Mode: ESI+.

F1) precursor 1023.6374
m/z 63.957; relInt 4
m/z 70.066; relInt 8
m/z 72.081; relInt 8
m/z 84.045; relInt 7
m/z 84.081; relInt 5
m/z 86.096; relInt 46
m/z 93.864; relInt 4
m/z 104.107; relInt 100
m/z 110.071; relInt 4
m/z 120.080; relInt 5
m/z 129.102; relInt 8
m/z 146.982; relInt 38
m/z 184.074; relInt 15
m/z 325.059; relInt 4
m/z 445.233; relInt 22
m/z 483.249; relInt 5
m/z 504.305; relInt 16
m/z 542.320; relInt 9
Small ions: 129.102 C6H13N2O+, 104.107 C5H14NO+, 86.096 C5H12N+, 84.081 C5H10N+, 84.045 C4H6NO+, 72.081 C4H10N+, 70.066 C4H8N+. No formula scored well. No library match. Retention 355 s.

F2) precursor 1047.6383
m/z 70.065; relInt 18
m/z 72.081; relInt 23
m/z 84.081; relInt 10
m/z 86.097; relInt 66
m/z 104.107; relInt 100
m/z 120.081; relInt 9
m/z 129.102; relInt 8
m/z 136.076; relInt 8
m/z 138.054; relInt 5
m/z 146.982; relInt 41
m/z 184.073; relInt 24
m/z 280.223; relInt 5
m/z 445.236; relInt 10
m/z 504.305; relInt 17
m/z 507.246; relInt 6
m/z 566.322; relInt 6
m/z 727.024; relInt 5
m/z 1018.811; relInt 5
Small ions: 136.076 C8H10NO+, 129.102 C6H13N2O+, 120.081 C8H10N+, 104.107 C5H14NO+, 86.097 C5H12N+, 84.081 C5H10N+, 72.081 C4H10N+, 70.065 C4H8N+. No formula scored well. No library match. Retention 356 s.

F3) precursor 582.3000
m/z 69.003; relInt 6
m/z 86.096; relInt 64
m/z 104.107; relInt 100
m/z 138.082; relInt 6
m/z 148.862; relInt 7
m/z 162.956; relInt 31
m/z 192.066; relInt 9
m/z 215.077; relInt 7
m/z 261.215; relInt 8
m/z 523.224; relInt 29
Small ions: 104.107 C5H14NO+, 86.096 C5H12N+. No formula scored well. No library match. Retention 357 s.

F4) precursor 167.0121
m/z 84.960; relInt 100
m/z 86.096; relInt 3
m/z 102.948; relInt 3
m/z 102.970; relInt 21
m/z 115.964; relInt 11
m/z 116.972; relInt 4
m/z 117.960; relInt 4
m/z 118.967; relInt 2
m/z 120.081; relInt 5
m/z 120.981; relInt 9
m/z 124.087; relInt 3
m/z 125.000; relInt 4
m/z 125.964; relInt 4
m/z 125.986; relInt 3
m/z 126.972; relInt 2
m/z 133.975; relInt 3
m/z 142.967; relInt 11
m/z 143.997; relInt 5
Likely inorganic or metal-containing ion. (p = 0.80). Retention 368 s.

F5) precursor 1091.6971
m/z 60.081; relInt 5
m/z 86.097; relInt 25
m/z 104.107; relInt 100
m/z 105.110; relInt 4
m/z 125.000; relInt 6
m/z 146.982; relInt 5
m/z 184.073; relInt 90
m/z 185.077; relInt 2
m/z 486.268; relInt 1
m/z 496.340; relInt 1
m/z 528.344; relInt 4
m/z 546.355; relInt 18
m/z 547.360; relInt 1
Small ions: 104.107 C5H14NO+, 86.097 C5H12N+, 60.081 C3H10N+. No formula scored well. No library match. Retention 374 s.

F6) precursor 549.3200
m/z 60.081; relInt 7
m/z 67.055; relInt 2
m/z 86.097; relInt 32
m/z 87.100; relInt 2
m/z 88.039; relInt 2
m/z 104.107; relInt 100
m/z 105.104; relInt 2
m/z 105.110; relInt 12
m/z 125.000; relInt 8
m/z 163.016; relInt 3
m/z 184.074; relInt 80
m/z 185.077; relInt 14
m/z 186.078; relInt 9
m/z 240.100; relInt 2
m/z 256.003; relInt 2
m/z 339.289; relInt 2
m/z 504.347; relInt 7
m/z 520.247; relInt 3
Small ions: 104.107 C5H14NO+, 86.097 C5H12N+, 60.081 C3H10N+. No formula scored well. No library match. Retention 384 s.

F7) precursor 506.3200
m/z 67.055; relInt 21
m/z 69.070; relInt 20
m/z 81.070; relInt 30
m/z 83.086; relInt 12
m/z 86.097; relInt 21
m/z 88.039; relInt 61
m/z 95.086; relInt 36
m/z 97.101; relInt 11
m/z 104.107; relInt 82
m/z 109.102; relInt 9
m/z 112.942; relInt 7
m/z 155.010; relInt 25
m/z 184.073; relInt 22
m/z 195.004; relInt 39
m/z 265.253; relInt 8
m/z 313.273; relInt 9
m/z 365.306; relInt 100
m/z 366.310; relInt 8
Small ions: 109.102 C8H13+, 104.107 C5H14NO+, 97.101 C7H13+, 95.086 C7H11+, 88.039 C3H6NO2+, 86.097 C5H12N+, 83.086 C6H11+, 81.070 C6H9+, 69.070 C5H9+, 67.055 C5H7+. Ranked ion formulas (unconfirmed): C25H45N3NaO6+ (score 0.14, explains 92%). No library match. Retention 387 s.

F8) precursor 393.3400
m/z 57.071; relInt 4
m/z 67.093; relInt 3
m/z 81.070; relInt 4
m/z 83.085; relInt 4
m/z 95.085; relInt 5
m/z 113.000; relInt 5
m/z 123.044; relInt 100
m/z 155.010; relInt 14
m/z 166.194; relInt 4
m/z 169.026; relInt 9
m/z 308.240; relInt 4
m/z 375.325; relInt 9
Small ions: 123.044 C7H7O2+, 95.085 C7H11+. No formula scored well. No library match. Retention 399 s.

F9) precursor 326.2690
m/z 55.055; relInt 4; annotation C4H7+
m/z 67.055; relInt 6; annotation C5H7+
m/z 69.070; relInt 16; annotation C5H9+
m/z 76.040; relInt 100; annotation C2H6NO2+
m/z 81.070; relInt 23; annotation C6H9+
m/z 83.086; relInt 9; annotation C6H11+
m/z 93.070; relInt 5; annotation C7H9+
m/z 95.086; relInt 22; annotation C7H11+
m/z 97.101; relInt 17; annotation C7H13+
m/z 107.086; relInt 14; annotation C8H11+
m/z 109.101; relInt 6; annotation C8H13+
m/z 112.076; relInt 4
m/z 121.101; relInt 21; annotation C9H13+
m/z 135.117; relInt 7; annotation C10H15+
m/z 224.904; relInt 4
m/z 233.227; relInt 6; annotation C17H29+ loss of C2H7NO3
m/z 252.760; relInt 4
m/z 326.269; relInt 20; annotation C19H36NO3+ (precursor)
Probably FA 17:1 amide of glycine, C19H35NO3, as [M+H]+. (p = 0.75). Retention 405 s.

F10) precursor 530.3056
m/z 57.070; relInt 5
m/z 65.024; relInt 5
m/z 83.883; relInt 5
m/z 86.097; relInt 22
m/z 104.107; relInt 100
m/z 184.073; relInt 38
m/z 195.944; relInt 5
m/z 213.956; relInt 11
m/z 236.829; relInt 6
Small ions: 104.107 C5H14NO+, 86.097 C5H12N+. No formula scored well. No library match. Retention 410 s.

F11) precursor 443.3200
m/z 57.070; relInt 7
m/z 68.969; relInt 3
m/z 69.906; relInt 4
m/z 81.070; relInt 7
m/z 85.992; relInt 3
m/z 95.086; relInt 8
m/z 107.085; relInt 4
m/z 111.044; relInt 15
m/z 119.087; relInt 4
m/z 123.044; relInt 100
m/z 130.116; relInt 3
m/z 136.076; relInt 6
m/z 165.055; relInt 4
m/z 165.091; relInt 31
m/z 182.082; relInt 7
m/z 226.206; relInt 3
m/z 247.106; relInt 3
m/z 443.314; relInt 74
Small ions: 136.076 C8H10NO+, 123.044 C7H7O2+, 111.044 C6H7O2+, 95.086 C7H11+, 81.070 C6H9+, 57.070 C4H9+. No formula scored well. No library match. Retention 426 s.

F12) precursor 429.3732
m/z 57.070; relInt 4; annotation C4H9+
m/z 60.081; relInt 15
m/z 69.070; relInt 3
m/z 85.029; relInt 100; annotation C4H5O2+
m/z 133.859; relInt 3
m/z 135.952; relInt 3
m/z 164.083; relInt 4
m/z 165.091; relInt 94; annotation C10H13O2+
m/z 205.123; relInt 13; annotation C13H17O2+
m/z 248.220; relInt 3
m/z 311.293; relInt 5
m/z 321.266; relInt 3
m/z 385.887; relInt 3
m/z 429.375; relInt 12; annotation C29H49O2+ (precursor)
The ion is C29H49O2+. This scan alone may not settle the call. (p = 0.96). Retention 426 s.

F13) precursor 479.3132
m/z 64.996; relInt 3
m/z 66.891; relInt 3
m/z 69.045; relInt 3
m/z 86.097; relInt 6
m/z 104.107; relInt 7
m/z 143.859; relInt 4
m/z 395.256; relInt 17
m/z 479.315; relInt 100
Small ions: 104.107 C5H14NO+, 86.097 C5H12N+, 69.045 C3H5N2+. No formula scored well. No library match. Retention 438 s.

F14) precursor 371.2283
m/z 62.087; relInt 3
m/z 89.060; relInt 100; annotation C4H9O2+
m/z 92.885; relInt 4
m/z 130.085; relInt 3
m/z 133.086; relInt 48; annotation C6H13O3+
m/z 177.112; relInt 13; annotation C8H17O4+
m/z 184.073; relInt 19; annotation C9H12O4+•
m/z 264.269; relInt 5
m/z 298.788; relInt 4
m/z 312.681; relInt 4
Tentatively Octaethylene glycol, OCCOCCOCCOCCOCCOCCOCCOCCO (C16H34O9, [M+H]+). Class: Organooxygen compounds. (p = 0.52). Retention 439 s.
Possible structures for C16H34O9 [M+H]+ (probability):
- Octaethylene glycol, OCCOCCOCCOCCOCCOCCOCCOCCO (52%)
- not listed (48%)

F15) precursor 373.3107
m/z 50.072; relInt 5
m/z 55.055; relInt 5; annotation C4H7+
m/z 69.070; relInt 8; annotation C5H9+
m/z 83.086; relInt 8; annotation C6H11+
m/z 97.101; relInt 11; annotation C7H13+
m/z 117.996; relInt 5
m/z 123.044; relInt 100; annotation C7H7O2+
m/z 137.060; relInt 32; annotation C8H9O2+
m/z 149.060; relInt 8; annotation C9H9O2+
m/z 163.076; relInt 28; annotation C10H11O2+
m/z 311.248; relInt 6
m/z 373.312; relInt 19; annotation C25H41O2+ (precursor)
Tentative composition C25H41O2+. Another ion of the same compound would help confirm this. (p = 0.59). Retention 441 s.

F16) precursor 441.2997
m/z 81.070; relInt 5; annotation C6H9+
m/z 93.070; relInt 4; annotation C7H9+
m/z 95.086; relInt 12; annotation C7H11+
m/z 105.070; relInt 2
m/z 121.101; relInt 5; annotation C9H13+
m/z 123.117; relInt 4; annotation C9H15+
m/z 135.081; relInt 8; annotation C9H11O+
m/z 135.117; relInt 3
m/z 149.132; relInt 3
m/z 150.068; relInt 3
m/z 151.076; relInt 100; annotation C9H11O2+
m/z 152.079; relInt 4
m/z 161.133; relInt 15; annotation C12H17+
m/z 177.091; relInt 9; annotation C11H13O2+
m/z 189.091; relInt 11; annotation C12H13O2+
m/z 191.107; relInt 28; annotation C12H15O2+
m/z 205.123; relInt 12; annotation C13H17O2+
m/z 441.297; relInt 4; annotation C28H41O4+ (precursor)
Tentatively 13'-carboxy-gamma-tocotrienol, CC(=CCCC(C)=CCCC1(C)CCc2cc(O)c(C)c(C)c2O1)CCC=C(C)C(=O)O or a related isomer (C28H40O4, [M+H]+). Class: Prenol lipids. (p = 0.52). Retention 451 s.
Possible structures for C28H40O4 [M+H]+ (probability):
- 13'-carboxy-gamma-tocotrienol, CC(=CCCC(C)=CCCC1(C)CCc2cc(O)c(C)c(C)c2O1)CCC=C(C)C(=O)O (41%)
- CC(=CCCC(C)=CCCC1(C)CCc2c(C)c(O)cc(C)c2O1)CCC=C(C)C(=O)O (5%)
- not listed (54%)

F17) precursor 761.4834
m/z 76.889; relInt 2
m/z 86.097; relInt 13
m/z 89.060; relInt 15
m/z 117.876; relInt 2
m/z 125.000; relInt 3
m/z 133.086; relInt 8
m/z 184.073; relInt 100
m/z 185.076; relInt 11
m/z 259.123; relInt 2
Small ions: 133.086 C6H13O3+, 89.060 C4H9O2+, 86.097 C5H12N+. No formula scored well. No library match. Retention 454 s.

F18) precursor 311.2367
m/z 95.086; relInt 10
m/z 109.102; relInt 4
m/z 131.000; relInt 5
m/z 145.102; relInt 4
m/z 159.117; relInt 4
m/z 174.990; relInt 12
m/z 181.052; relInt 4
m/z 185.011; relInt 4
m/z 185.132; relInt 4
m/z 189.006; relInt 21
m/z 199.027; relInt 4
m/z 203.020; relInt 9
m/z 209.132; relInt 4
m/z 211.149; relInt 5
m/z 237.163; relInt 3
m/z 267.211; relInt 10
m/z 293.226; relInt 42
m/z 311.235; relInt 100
Neutral losses: H2O to 293.226. Small ions: 159.117 C12H15+, 145.102 C11H13+, 95.086 C7H11+. No formula scored well. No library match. Retention 463 s.

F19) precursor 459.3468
m/z 69.070; relInt 8; annotation C5H9+
m/z 81.070; relInt 12; annotation C6H9+
m/z 95.086; relInt 5; annotation C7H11+
m/z 97.101; relInt 5; annotation C7H13+
m/z 109.101; relInt 4; annotation C8H13+
m/z 149.096; relInt 5; annotation C10H13O+
m/z 165.091; relInt 100; annotation C10H13O2+
m/z 166.095; relInt 5
m/z 176.917; relInt 4
m/z 177.092; relInt 10; annotation C11H13O2+
m/z 187.111; relInt 4
m/z 191.107; relInt 5; annotation C12H15O2+
m/z 199.112; relInt 4; annotation C14H15O+
m/z 203.107; relInt 4; annotation C13H15O2+
m/z 205.123; relInt 13; annotation C13H17O2+
m/z 330.164; relInt 10
m/z 419.120; relInt 47
m/z 441.336; relInt 5; annotation C29H45O3+ loss of H2O
C29H47O4+; most likely C29H46O4 as [M+H]+. No structure assigned. Class: Prenol lipids. (p = 0.81). Retention 471 s.
Possible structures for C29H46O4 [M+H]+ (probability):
- CC(=CCCC(C)CCCC(C)CCCC1(C)CCc2c(C)c(O)c(C)c(C)c2O1)C(=O)O (in silico) (9%)
- Cc1c(C)c2c(c(C=O)c1O)CCC(C)(C(=O)CCC(C)CCCC(C)CCCC(C)C)O2 (7%)
- Cc1c(C)c2c(c(C)c1OCCCCC(=O)O)CCC(C)(C=CCC(C)CCCC(C)C)O2 (4%)
- not listed (80%)

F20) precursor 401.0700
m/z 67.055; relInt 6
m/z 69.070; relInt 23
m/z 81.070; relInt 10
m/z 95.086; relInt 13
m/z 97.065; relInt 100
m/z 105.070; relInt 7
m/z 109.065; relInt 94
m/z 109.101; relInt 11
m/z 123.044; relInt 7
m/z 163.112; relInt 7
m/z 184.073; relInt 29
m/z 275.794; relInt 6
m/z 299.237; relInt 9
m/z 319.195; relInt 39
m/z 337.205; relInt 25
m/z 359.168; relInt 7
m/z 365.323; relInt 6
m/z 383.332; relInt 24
Small ions: 163.112 C11H15O+, 123.044 C7H7O2+, 109.101 C8H13+, 109.065 C7H9O+, 105.070 C8H9+, 97.065 C6H9O+, 95.086 C7H11+, 81.070 C6H9+, 69.070 C5H9+, 67.055 C5H7+. No formula scored well. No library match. Retention 472 s.

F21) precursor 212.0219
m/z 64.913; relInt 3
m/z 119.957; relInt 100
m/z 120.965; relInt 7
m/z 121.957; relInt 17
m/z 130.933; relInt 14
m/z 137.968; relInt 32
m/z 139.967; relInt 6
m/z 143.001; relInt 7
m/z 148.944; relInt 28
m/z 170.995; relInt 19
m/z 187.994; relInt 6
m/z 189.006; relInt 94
Likely inorganic or metal-containing ion. (p = 0.80). Retention 499 s.

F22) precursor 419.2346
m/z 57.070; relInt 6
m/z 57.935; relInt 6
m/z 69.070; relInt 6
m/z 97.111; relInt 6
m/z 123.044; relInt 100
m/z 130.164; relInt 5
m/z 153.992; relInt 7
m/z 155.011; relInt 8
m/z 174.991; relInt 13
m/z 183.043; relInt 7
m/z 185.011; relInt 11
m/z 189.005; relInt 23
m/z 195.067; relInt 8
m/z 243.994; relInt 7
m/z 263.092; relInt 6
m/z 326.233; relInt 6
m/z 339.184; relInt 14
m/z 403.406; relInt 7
The ion is C24H36O4P+. This scan alone may not settle the call. Retention 500 s.

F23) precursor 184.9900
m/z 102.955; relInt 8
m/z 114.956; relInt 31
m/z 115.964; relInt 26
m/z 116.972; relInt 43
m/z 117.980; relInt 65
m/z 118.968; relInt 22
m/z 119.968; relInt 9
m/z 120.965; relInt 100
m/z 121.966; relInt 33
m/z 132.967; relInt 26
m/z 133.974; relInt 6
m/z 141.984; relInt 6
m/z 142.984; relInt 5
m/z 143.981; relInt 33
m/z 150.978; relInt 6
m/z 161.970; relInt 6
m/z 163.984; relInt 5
Likely inorganic or metal-containing ion. (p = 0.80). Retention 702 s.

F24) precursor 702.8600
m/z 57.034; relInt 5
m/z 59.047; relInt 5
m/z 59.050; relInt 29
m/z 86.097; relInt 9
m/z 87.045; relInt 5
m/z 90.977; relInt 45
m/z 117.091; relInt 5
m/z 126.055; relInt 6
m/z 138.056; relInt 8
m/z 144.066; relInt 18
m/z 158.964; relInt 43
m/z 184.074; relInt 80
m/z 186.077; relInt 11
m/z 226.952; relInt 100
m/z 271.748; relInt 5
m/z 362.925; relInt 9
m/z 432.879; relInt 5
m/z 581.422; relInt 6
Small ions: 144.066 C6H10NO3+, 126.055 C6H8NO2+, 86.097 C5H12N+, 59.050 C3H7O+. No formula scored well. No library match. Retention 708 s.

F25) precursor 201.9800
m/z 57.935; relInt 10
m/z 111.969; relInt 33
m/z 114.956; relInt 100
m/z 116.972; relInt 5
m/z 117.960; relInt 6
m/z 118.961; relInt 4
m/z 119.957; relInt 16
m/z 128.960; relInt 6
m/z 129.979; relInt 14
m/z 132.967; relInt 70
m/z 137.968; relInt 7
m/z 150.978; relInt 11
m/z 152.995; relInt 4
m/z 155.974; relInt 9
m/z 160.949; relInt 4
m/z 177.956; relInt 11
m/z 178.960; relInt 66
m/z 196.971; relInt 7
Likely inorganic or metal-containing ion. (p = 0.80). Retention 712 s.

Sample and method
Organism: Mus musculus
MS platform: Q Exactive
Method: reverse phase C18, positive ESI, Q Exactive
Material: colon
Extract: methanol-water (1:1)
Study: ABX 3D Mouse Plates 1-16
